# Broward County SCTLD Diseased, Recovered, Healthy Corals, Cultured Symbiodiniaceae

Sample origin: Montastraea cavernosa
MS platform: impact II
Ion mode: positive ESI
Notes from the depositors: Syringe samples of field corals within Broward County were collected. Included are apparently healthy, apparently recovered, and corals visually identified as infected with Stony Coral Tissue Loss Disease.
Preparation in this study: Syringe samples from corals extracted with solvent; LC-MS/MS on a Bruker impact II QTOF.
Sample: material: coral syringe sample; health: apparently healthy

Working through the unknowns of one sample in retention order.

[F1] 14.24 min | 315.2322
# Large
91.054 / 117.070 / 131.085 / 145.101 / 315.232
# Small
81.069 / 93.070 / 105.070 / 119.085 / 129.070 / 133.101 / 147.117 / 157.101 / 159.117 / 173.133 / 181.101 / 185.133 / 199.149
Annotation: Tentatively the lipid FA 20:5;O methyl ester (C21H32O3, [M+H-H2O]+).
Fragment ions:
315.232 C21H31O2+ (precursor)
185.133 C14H17+
173.133 C13H17+
159.117 C12H15+
157.101 C12H13+
147.117 C11H15+
145.101 C11H13+
133.101 C10H13+
131.085 C10H11+
129.070 C10H9+
119.085 C9H11+
117.070 C9H9+
105.070 C8H9+
93.070 C7H9+
91.054 C7H7+
81.069 C6H9+

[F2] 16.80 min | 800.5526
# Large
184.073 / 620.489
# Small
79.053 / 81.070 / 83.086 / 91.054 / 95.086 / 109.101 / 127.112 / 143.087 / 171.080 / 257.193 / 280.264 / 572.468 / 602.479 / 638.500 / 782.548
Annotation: Precursor loses C6H12O6 to 620.489. Fragments with one fitting formula: 127.112 C8H15O+, 109.101 C8H13+, 91.054 C7H7+.

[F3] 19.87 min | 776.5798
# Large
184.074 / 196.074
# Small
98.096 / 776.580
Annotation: Tentatively the lipid PC O-34:2;O2 (C42H82NO9P, [M+H]+).
Fragment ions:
776.580 C42H83NO9P+ (precursor)
196.074 C6H15NO4P+
184.074 C5H15NO4P+
98.096 C6H12N+

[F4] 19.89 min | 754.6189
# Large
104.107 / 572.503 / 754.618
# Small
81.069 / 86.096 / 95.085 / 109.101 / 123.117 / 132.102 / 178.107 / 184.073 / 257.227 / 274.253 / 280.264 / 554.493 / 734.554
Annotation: Ranked ion formulas (unconfirmed): C44H84NO8+ 0.78. If right, neutral C44H83NO8, [M+H]+. Assuming C44H84NO8+: main product ions: 280.264 C18H34NO+, 274.253 C19H32N+, 257.227 C19H29+, 178.107 C7H16NO4+, 132.102 C6H14NO2+, 123.117 C9H15+, 109.101 C8H13+, 104.107 C5H14NO+, 95.085 C7H11+, 86.096 C5H12N+, 81.069 C6H9+.

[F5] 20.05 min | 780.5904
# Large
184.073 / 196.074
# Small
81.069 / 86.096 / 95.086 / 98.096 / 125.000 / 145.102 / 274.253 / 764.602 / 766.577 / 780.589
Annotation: Ion formula probably C45H83NO7P+.
Fragment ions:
780.589 C45H83NO7P+ (precursor)
274.253 C19H32N+
196.074 C6H15NO4P+
184.073 C5H15NO4P+
98.096 C6H12N+

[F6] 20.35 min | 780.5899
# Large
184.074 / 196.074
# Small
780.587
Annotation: Ion formula probably C45H83NO7P+.
Fragment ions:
780.587 C45H83NO7P+ (precursor)
196.074 C6H15NO4P+
184.074 C5H15NO4P+

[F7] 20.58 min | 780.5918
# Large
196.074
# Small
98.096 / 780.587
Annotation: Ion formula probably C45H83NO7P+.
Fragment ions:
780.587 C45H83NO7P+ (precursor)
196.074 C6H15NO4P+
98.096 C6H12N+
